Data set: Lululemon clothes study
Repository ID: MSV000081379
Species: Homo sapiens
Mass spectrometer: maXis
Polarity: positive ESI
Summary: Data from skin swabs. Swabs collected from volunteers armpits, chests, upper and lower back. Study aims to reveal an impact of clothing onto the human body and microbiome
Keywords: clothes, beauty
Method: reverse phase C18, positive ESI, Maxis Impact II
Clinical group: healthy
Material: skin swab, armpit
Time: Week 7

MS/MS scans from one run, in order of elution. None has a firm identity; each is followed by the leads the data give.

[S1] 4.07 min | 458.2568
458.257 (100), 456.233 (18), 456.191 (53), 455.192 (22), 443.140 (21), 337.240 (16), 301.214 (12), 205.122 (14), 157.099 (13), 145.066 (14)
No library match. No confident formula.

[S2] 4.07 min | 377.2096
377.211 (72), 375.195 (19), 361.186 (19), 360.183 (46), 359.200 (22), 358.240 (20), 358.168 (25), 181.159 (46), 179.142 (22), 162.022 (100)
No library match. Ranked ion formulas (unconfirmed): C17H33N2O5S+ 0.63; C20H29N2O5+ 0.14. The first would be C17H32N2O5S as [M+H]+. If C17H33N2O5S+: assigned ions: 360.183 C17H30NO5S+, 359.200 C17H31N2O4S+, 181.159 C12H21O+, 179.142 C12H19O+, 162.022 C5H8NO3S+. Neutral losses: NH3 to 360.183, H2O to 359.200.

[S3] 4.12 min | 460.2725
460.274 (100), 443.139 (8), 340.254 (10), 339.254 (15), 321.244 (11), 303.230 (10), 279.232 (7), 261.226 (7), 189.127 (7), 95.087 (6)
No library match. No confident formula. Low-mass fragments fit 95.087 C7H11+.
